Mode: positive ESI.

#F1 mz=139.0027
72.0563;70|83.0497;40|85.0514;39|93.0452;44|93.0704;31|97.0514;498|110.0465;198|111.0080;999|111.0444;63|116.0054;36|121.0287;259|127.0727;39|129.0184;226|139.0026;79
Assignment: The ion is C6H3O4+. Retention time: 6.4 min.

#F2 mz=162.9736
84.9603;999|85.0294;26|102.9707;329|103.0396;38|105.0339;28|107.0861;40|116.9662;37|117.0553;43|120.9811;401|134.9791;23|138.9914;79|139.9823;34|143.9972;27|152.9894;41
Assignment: Reads as calcium adduct ion (CaC3H7O3S+). (p = 0.65). Retention time: 6.4 min.

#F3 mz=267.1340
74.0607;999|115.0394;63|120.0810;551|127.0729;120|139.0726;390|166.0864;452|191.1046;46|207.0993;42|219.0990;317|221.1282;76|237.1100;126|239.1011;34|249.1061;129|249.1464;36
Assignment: [M+H]+ of C13H18N2O4; probably H-Thr-Phe-OH, CC(O)C(N)C(=O)NC(Cc1ccccc1)C(=O)O or a near isomer. Likely class: Carboxylic acids and derivatives. (p = 0.75). Retention time: 6.4 min.
Annotated peaks: m/z 74.0607 C3H8NO+ | m/z 115.0394 C5H7O3+ | m/z 120.0810 C8H10N+ | m/z 139.0726 C3H11N2O4+ | m/z 166.0864 C9H12NO2+ | m/z 221.1282 C12H17N2O2+
Structure candidates for C13H18N2O4 [M+H]+, most likely first: H-Thr-Phe-OH, CC(O)C(N)C(=O)NC(Cc1ccccc1)C(=O)O: 0.43 | COCC(N)C(=O)NC(Cc1ccccc1)C(=O)O: 0.04 | other: 0.53

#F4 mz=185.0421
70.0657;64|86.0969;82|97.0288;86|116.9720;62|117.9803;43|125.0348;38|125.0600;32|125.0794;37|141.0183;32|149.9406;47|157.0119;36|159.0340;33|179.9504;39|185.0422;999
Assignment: Precursor loses C2H4 to 157.0119. Small ions: 125.0348 C5H5N2O2+. Retention time: 6.4 min.

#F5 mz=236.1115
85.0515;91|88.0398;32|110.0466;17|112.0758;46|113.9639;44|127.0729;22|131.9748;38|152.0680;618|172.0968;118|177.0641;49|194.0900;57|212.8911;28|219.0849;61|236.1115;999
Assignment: [M+H]+ of C6H9N11; a weak lead is Nc1nc(N)nc(Nc2nc(N)nc(N)n2)n1 or something close to it. Likely class: Triazines. (p = 0.52). Retention time: 6.5 min.
Structure candidates for C6H9N11 [M+H]+, most likely first: Nc1nc(N)nc(Nc2nc(N)nc(N)n2)n1: 0.41 | other: 0.59

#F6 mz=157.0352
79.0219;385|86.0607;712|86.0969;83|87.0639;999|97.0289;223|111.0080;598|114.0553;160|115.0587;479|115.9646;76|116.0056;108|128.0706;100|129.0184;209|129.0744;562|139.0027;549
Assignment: Ion formula probably C4H13O2S2+. The call may need more than this one scan. Some main peaks are unassigned, so the spectrum may be mixed. Retention time: 6.5 min.

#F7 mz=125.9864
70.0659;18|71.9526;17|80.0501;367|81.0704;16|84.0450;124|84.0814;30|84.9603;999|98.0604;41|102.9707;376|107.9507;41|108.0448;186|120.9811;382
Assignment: Reads as calcium adduct ion (CaC3H4NO2+). (p = 0.65). Retention time: 6.5 min.

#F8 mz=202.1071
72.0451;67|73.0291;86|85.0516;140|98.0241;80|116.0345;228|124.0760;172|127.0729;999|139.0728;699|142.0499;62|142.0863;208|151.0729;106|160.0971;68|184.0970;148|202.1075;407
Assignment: The ion is C9H16NO4+. This scan alone may not settle the call. Some main peaks are unassigned, so the spectrum may be mixed. Retention time: 6.5 min.

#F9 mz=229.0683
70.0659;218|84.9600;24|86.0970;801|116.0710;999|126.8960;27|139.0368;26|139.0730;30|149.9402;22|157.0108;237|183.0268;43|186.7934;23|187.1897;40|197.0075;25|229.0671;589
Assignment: No annotation. Retention time: 6.5 min.

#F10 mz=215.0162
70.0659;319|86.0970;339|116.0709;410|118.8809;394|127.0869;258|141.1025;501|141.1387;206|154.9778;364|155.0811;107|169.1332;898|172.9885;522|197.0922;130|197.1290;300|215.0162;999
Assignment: No annotation. Retention time: 6.5 min.

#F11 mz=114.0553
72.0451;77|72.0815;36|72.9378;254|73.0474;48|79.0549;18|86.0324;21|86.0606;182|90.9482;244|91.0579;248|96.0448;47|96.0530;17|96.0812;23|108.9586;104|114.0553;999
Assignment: The ion is C5H8NO2+. Possibly formed in the source. Retention time: 6.5 min.

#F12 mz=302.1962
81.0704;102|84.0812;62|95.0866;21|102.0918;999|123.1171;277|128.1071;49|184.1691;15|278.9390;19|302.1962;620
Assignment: [M+H]+ of C15H27NO5; best candidate, uncertain: CC1(C)CC(OC(=O)CCC(=O)O)CC(C)(C)N1CCO. (p = 0.66). Retention time: 6.5 min.
Annotated peaks: m/z 81.0704 C6H9+ | m/z 84.0812 C5H10N+ | m/z 102.0918 C5H12NO+ | m/z 123.1171 C9H15+ | m/z 128.1071 C7H14NO+ | m/z 302.1962 C15H28NO5+ (precursor)
Structure candidates for C15H27NO5 [M+H]+, most likely first: CC1(C)CC(OC(=O)CCC(=O)O)CC(C)(C)N1CCO: 0.66 | CC1(C)CC(O)CC(C)(C)N1CCOC(=O)CCC(=O)O: 0.05 | CCON1C(C)(C)CC(OC(=O)CCC(=O)O)CC1(C)C: 0.04 | CC(O)N1C(C)(C)CC(OC(=O)CCC(=O)O)CC1(C)C: 0.03 | other: 0.22

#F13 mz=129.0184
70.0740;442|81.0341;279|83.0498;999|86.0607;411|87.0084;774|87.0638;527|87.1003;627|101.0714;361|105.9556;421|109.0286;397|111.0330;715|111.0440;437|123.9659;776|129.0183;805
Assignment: Precursor loses C2H2O to 87.0084. Small ions: 87.0084 C3H3O3+, 81.0341 C5H5O+. Retention time: 6.5 min.

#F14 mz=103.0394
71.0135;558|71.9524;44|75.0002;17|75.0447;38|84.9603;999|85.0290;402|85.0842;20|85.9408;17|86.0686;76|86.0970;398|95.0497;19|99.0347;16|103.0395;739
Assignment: Precursor loses H2O to 85.0290, CH4O to 71.0135. Small ions: 85.0290 C4H5O2+, 71.0135 C3H3O2+. Retention time: 6.5 min.

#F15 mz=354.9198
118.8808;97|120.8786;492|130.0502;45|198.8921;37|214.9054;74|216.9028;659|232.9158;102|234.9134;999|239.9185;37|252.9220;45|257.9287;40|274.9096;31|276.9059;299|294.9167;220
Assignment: Reads as inorganic or metal-containing ion. (p = 0.80). Retention time: 6.5 min.

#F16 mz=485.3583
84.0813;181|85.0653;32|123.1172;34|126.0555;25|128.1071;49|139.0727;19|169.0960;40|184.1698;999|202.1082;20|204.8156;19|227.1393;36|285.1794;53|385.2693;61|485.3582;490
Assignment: Ion formula probably C26H49N2O6+. (p = 0.50). Retention time: 6.6 min.
Annotated peaks: m/z 84.0813 C5H10N+ | m/z 128.1071 C7H14NO+ | m/z 184.1698 C11H22NO+ | m/z 385.2693 C20H37N2O5+ | m/z 485.3582 C26H49N2O6+ (precursor)
Structure candidates for C26H48N2O6 [M+H]+, most likely first: CC1(C)CC(O)CC(C)(C)N1CCOC(=O)CCC(=O)OCCN1C(C)(C)CC(O)CC1(C)C (in silico): 0.16 | other: 0.84

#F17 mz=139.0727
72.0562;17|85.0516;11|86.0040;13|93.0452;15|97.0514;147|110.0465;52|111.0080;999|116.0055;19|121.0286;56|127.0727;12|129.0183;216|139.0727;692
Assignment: Ion formula probably C4H7N6+. Some main peaks are unassigned, so the spectrum may be mixed. Retention time: 6.6 min.

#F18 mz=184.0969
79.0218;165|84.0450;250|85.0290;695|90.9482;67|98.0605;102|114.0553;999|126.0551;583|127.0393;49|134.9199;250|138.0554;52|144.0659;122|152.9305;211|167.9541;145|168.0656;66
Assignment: Ion formula probably C9H14NO3+. (p = 0.77). Retention time: 6.7 min.
Annotated peaks: m/z 84.0450 C4H6NO+ | m/z 85.0290 C4H5O2+ | m/z 98.0605 C5H8NO+ | m/z 114.0553 C5H8NO2+ | m/z 126.0551 C6H8NO2+ | m/z 127.0393 C6H7O3+ | m/z 138.0554 C7H8NO2+ | m/z 144.0659 C6H10NO3+ | m/z 168.0656 C8H10NO3+

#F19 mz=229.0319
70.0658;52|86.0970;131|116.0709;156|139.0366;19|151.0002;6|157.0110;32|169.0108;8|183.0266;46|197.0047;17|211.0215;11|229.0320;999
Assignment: Tentative formulas, best first: C5H13N2O4S2+, score 0.37. Precursor loses CH2O2 to 183.0266. Retention time: 6.7 min.

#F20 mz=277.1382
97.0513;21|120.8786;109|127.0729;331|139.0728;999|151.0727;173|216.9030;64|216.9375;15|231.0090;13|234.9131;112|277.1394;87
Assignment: Ion formula probably C8H13N12+. Another ion of the same compound would help confirm this. (p = 0.68). Retention time: 6.7 min.

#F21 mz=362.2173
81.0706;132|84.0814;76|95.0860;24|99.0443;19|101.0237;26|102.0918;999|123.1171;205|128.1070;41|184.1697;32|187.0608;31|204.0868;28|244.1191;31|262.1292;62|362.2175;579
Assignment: Tentative formulas, best first: C17H32NO7+, score 0.79; C18H36NO2S2+, score 0.10. Under C17H32NO7+: peaks explained: 262.1292 C11H20NO6+, 123.1171 C9H15+, 81.0706 C6H9+. Retention time: 6.7 min.

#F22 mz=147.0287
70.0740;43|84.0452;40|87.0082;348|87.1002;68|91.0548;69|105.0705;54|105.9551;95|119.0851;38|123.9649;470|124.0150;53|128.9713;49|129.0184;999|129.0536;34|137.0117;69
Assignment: Ion formula probably C5H7O5+. The call may need more than this one scan. (p = 0.81). Retention time: 6.7 min.
Annotated peaks: m/z 87.0082 C3H3O3+ | m/z 129.0184 C5H5O4+
Structure candidates for C5H6O5 [M+H]+, most likely first: Acetonedicarboxylic acid, O=C(O)CC(=O)CC(=O)O: 0.47 | Alpha-ketoglutaric acid, O=C(O)CCC(=O)C(=O)O: 0.05 | other: 0.48

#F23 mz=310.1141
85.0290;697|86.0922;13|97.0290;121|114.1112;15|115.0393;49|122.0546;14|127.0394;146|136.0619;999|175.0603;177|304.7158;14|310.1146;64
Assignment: [M+H]+ of C12H15N5O5; a weak lead is CC(=O)OC1C(CO)OC(n2cnc3c(N)ncnc32)C1O or something close to it. Likely class: Purine nucleosides. (p = 0.51). Retention time: 6.7 min.
Annotated peaks: m/z 85.0290 C4H5O2+ | m/z 97.0290 C5H5O2+ | m/z 115.0393 C5H7O3+ | m/z 127.0394 C6H7O3+ | m/z 136.0619 C5H6N5+ | m/z 175.0603 C7H11O5+ | m/z 310.1146 C12H16N5O5+ (precursor)
Structure candidates for C12H15N5O5 [M+H]+, most likely first: CC(=O)OC1C(O)C(CO)OC1n1cnc2c(N)ncnc21: 0.24 | CC(=O)OC1C(CO)OC(n2cnc3c(N)ncnc32)C1O: 0.16 | other: 0.60

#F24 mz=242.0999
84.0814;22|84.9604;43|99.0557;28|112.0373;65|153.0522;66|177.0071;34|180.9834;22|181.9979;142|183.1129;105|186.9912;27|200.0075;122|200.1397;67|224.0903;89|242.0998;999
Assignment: The ion is C9H17NNaO5+. This scan alone may not settle the call. Retention time: 6.8 min.

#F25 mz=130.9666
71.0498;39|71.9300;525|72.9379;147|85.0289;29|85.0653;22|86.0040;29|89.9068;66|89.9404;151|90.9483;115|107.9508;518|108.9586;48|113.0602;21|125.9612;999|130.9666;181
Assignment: Reads as inorganic or metal-containing ion. (p = 0.80). Retention time: 6.8 min.

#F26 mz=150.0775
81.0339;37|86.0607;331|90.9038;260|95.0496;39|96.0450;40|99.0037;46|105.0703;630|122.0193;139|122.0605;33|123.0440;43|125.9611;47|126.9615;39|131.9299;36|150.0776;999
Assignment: Ion formula probably C6H8N5+. Retention time: 6.8 min.

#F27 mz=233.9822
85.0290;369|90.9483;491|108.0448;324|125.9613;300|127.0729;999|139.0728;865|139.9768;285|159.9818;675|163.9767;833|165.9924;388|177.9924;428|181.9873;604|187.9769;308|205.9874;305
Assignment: Reads as inorganic or metal-containing ion. (p = 0.80). Retention time: 6.8 min.

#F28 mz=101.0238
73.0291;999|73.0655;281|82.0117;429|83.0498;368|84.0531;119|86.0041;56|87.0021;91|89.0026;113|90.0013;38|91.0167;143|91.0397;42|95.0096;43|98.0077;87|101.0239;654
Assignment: Ion formula probably C4H5O3+. Possibly formed in the source. Retention time: 6.8 min.

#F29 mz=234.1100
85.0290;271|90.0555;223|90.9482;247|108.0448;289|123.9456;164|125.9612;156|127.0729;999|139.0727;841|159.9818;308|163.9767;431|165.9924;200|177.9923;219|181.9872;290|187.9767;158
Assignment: Ion formula probably C11H17NNaO3+. Some main peaks are unassigned, so the spectrum may be mixed. Retention time: 6.9 min.

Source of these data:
Species named by the depositors: Streptomyces
Acquired on: Q Exactive
Extract: methanol
Title: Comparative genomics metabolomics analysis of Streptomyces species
Tags: Clavulanic acid, Streptomyces, Microbial metabolomics
